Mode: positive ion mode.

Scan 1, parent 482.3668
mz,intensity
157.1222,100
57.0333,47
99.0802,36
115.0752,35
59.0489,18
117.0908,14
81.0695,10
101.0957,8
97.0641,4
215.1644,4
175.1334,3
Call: C24H52NO8+; most likely C24H48O8 as [M+NH4]+. No structure assigned. Class: Organooxygen compounds. Retention 991 s.
Possible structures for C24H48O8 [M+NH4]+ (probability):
  C=CCOCC(C)OCC(C)OCC(C)OCC(C)OCC(C)OCC(C)OCC(C)O (in silico) 22%
  other 78%
Peak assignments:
  157.1222 C9H17O2+
  117.0908 C6H13O2+
  115.0752 C6H11O2+
  101.0957 C6H13O+
  99.0802 C6H11O+
  97.0641 C6H9O+
  81.0695 C6H9+
  59.0489 C3H7O+
  57.0333 C3H5O+

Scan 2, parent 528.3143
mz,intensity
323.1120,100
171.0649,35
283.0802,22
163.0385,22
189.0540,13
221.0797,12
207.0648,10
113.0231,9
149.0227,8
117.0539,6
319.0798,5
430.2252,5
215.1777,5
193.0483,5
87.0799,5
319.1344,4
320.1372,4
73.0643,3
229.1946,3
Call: Low-mass fragments fit 171.0649 C8H11O4+, 117.0539 C5H9O3+, 113.0231 C5H5O3+. Retention 997 s.

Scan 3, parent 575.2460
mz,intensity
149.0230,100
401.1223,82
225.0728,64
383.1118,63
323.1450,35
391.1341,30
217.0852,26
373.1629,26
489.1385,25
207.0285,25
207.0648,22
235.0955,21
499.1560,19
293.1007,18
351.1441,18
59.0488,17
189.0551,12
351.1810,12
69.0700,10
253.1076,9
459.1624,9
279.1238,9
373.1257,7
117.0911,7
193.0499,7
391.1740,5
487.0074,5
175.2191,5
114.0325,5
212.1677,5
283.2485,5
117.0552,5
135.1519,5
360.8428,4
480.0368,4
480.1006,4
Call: Tentative composition C28H40NaO11+. A better scan would help confirm this. Retention 1000 s.
Peak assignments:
  459.1624 C22H28NaO9+
  391.1740 C21H27O7+
  391.1341 C18H24NaO8+
  373.1629 C21H25O6+
  373.1257 C18H22NaO7+
  323.1450 C15H24NaO6+
  293.1007 C15H17O6+
  235.0955 C13H15O4+
  225.0728 C9H14NaO5+
  217.0852 C13H13O3+
  207.0648 C11H11O4+
  207.0285 C10H7O5+
  193.0499 C10H9O4+
  149.0230 C8H5O3+
  117.0911 C6H13O2+
  117.0552 C5H9O3+
  69.0700 C5H9+
  59.0488 C3H7O+

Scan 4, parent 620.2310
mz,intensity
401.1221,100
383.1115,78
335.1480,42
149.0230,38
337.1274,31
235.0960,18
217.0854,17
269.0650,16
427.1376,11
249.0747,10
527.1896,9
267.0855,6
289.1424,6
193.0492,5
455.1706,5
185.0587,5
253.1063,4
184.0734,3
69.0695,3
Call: C30H38NO13+; most likely C30H34O13 as [M+NH4]+. No structure assigned. Retention 1003 s.
Peak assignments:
  527.1896 C28H31O10+
  427.1376 C23H23O8+
  401.1221 C21H21O8+
  383.1115 C21H19O7+
  337.1274 C17H21O7+
  335.1480 C18H23O6+
  289.1424 C17H21O4+
  269.0650 C12H13O7+
  267.0855 C13H15O6+
  253.1063 C13H17O5+
  249.0747 C13H13O5+
  235.0960 C13H15O4+
  217.0854 C13H13O3+
  193.0492 C10H9O4+
  185.0587 C12H9O2+
  149.0230 C8H5O3+

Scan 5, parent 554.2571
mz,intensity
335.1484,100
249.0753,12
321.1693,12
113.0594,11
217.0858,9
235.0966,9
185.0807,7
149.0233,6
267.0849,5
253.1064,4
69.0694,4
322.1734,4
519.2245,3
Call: C27H40NO11+; most likely C27H36O11 as [M+NH4]+. No structure assigned. Retention 1005 s.
Peak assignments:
  335.1484 C18H23O6+
  321.1693 C18H25O5+
  267.0849 C13H15O6+
  249.0753 C13H13O5+
  235.0966 C13H15O4+
  217.0858 C13H13O3+
  185.0807 C9H13O4+
  149.0233 C8H5O3+
  113.0594 C6H9O2+

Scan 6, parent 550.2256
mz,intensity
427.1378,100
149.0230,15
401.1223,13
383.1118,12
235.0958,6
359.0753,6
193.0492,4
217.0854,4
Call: C27H36NO11+; most likely C27H32O11 as [M+NH4]+. No structure assigned. Some main peaks are unassigned, so the spectrum may be mixed. Retention 1015 s.

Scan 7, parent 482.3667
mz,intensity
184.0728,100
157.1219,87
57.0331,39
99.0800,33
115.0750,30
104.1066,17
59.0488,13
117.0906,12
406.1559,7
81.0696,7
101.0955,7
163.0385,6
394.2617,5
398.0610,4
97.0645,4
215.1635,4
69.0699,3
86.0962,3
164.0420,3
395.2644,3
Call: Low-mass fragments fit 157.1219 C9H17O2+, 117.0906 C6H13O2+, 115.0750 C6H11O2+, 104.1066 C5H14NO+, 101.0955 C6H13O+, 99.0800 C6H11O+, 81.0696 C6H9+, 59.0488 C3H7O+, 57.0331 C3H5O+. Commonly read as 104.1066 (choline), though other structures fit. Retention 1015 s.

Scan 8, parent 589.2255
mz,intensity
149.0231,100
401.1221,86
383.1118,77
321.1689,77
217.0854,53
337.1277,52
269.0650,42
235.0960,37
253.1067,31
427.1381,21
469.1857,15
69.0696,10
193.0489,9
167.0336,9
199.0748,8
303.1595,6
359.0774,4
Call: C30H37O12+; most likely C30H36O12 as [M+H]+. No structure assigned. Retention 1020 s.
Peak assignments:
  469.1857 C26H29O8+
  427.1381 C23H23O8+
  401.1221 C21H21O8+
  383.1118 C21H19O7+
  337.1277 C17H21O7+
  321.1689 C18H25O5+
  269.0650 C12H13O7+
  253.1067 C13H17O5+
  235.0960 C13H15O4+
  217.0854 C13H13O3+
  199.0748 C13H11O2+
  193.0489 C10H9O4+
  167.0336 C8H7O4+
  149.0231 C8H5O3+
  69.0696 C5H9+

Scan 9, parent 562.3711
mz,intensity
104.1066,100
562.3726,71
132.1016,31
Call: Tentatively LDGCC 22:6, CCC=CCC=CCC=CCC=CCC=CCC=CCCC(=O)OCC(O)COC(OCC[N+](C)(C)C)C(=O)[O-] or a related isomer (C32H51NO7, [M+H]+). Class: Glycerolipids. Retention 1024 s.
Possible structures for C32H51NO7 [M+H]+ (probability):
  LDGCC 22:6, CCC=CCC=CCC=CCC=CCC=CCC=CCCC(=O)OCC(O)COC(OCC[N+](C)(C)C)C(=O)[O-] 67%
  CCC=CCC=CCC=CCC=CCC=CCC=CCCC(=O)OC(CO)COC(OCC[N+](C)(C)C)C(=O)[O-] (in silico) 3%
  other 30%
Peak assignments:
  562.3726 C32H52NO7+ precursor
  132.1016 C6H14NO2+
  104.1066 C5H14NO+

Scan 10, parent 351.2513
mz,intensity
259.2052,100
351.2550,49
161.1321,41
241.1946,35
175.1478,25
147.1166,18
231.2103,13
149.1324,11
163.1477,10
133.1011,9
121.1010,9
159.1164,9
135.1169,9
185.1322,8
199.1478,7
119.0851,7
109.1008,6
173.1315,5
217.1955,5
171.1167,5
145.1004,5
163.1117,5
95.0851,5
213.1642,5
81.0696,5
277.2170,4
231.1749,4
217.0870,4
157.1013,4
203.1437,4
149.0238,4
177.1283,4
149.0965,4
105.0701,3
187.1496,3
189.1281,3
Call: Likely the lipid MG 18:4 (C21H34O4, [M+H]+). Retention 1025 s.
Peak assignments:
  351.2550 C21H35O4+ precursor
  259.2052 C18H27O+
  241.1946 C18H25+
  231.2103 C17H27+
  185.1322 C14H17+
  175.1478 C13H19+
  173.1315 C13H17+
  171.1167 C13H15+
  163.1477 C12H19+
  163.1117 C11H15O+
  161.1321 C12H17+
  159.1164 C12H15+
  157.1013 C12H13+
  149.1324 C11H17+
  147.1166 C11H15+
  145.1004 C11H13+
  135.1169 C10H15+
  133.1011 C10H13+
  121.1010 C9H13+
  119.0851 C9H11+
  109.1008 C8H13+
  95.0851 C7H11+
  81.0696 C6H9+

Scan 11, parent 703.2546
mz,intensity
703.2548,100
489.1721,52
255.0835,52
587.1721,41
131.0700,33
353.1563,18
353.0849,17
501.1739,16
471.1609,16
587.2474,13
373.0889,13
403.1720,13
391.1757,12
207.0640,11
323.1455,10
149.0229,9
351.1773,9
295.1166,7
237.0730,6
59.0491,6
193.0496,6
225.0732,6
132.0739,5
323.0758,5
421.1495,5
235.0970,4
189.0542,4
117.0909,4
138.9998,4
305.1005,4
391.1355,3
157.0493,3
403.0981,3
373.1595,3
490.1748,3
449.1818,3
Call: C33H44NaO15+; most likely C33H44O15 as [M+Na]+. No structure assigned. Retention 1030 s.
Peak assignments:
  703.2548 C33H44NaO15+ precursor
  587.2474 C31H39O11+
  587.1721 C27H32NaO13+
  501.1739 C26H29O10+
  489.1721 C23H30NaO10+
  471.1609 C23H28NaO9+
  403.1720 C20H28NaO7+
  403.0981 C18H20NaO9+
  391.1355 C18H24NaO8+
  373.0889 C17H18NaO8+
  353.1563 C16H26NaO7+
  353.0849 C16H17O9+
  351.1773 C17H28NaO6+
  323.1455 C15H24NaO6+
  323.0758 C15H15O8+
  305.1005 C16H17O6+
  295.1166 C15H19O6+
  255.0835 C10H16NaO6+
  237.0730 C10H14NaO5+
  225.0732 C9H14NaO5+
  207.0640 C11H11O4+
  193.0496 C10H9O4+
  189.0542 C11H9O3+
  157.0493 C7H9O4+
  149.0229 C8H5O3+
  138.9998 C4H4NaO4+
  131.0700 C6H11O3+
  117.0909 C6H13O2+
  59.0491 C3H7O+

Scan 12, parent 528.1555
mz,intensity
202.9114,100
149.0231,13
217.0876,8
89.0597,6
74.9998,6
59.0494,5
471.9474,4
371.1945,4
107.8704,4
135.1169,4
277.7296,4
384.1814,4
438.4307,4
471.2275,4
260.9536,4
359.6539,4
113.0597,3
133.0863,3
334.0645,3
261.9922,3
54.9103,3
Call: Low-mass fragments fit 89.0597 C4H9O2+, 59.0494 C3H7O+. Retention 1034 s.

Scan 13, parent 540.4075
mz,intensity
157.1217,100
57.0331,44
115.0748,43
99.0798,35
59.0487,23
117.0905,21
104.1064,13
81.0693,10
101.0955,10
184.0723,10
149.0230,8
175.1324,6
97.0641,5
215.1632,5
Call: C27H58NO9+; most likely C27H54O9 as [M+NH4]+. No structure assigned. Class: Organooxygen compounds. Retention 1042 s.
Possible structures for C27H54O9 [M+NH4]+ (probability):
  C=CCOCC(C)OCC(C)OCC(C)OCC(C)OCC(C)OCC(C)OCC(C)OCC(C)O (in silico) 19%
  C=CCOC(C)COC(C)COC(C)COC(C)COC(C)COC(C)COC(C)COC(C)CO (in silico) 3%
  other 78%
Peak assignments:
  215.1632 C12H23O3+
  175.1324 C9H19O3+
  157.1217 C9H17O2+
  149.0230 C8H5O3+
  117.0905 C6H13O2+
  115.0748 C6H11O2+
  101.0955 C6H13O+
  99.0798 C6H11O+
  97.0641 C6H9O+
  81.0693 C6H9+
  59.0487 C3H7O+
  57.0331 C3H5O+

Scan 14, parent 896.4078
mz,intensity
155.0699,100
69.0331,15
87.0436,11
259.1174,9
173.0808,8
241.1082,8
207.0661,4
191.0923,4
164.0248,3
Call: Likely CC(O)CC(=O)OC(C)CC(=O)OC(C)CC(=O)OC(C)CC(=O)OC(C)CC(=O)OC(C)CC(=O)OC(C)CC(=O)OC(C)CC(=O)OC(C)CC(=O)OC(C)CC(=O)O (C40H62O21, [M+NH4]+). Retention 1043 s.
Possible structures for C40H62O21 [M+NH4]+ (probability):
  CC(O)CC(=O)OC(C)CC(=O)OC(C)CC(=O)OC(C)CC(=O)OC(C)CC(=O)OC(C)CC(=O)OC(C)CC(=O)OC(C)CC(=O)OC(C)CC(=O)OC(C)CC(=O)O 71%
  other 29%
Peak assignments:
  259.1174 C12H19O6+
  173.0808 C8H13O4+
  155.0699 C8H11O3+
  87.0436 C4H7O2+
  69.0331 C4H5O+

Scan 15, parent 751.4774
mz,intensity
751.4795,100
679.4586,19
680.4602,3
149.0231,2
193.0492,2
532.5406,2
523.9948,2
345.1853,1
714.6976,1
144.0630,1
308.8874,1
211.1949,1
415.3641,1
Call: Tentative composition C44H68N2O6P+. A better scan would help confirm this. Retention 1044 s.
Peak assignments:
  751.4795 C44H68N2O6P+ precursor
  679.4586 C41H64N2O4P+
  149.0231 C8H5O3+

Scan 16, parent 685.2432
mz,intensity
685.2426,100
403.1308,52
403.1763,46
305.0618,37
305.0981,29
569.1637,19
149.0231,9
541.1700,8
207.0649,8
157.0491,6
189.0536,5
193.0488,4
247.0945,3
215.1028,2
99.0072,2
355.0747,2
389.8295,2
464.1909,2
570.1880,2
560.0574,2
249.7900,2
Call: C33H42NaO14+; most likely C33H42O14 as [M+Na]+. No structure assigned. Retention 1053 s.

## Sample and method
Source given for the study: environmental samples
Mass spectrometer: LTQ Orbitrap Elite
Extract: solid phase extraction, PPL 200 mg
Material: bulk seawater dissolved organic matter
Title: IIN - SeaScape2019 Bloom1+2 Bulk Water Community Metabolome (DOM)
Keywords: Exometabolome, DOM, non-targeted Metabolomics, Ocean Community Metabolome
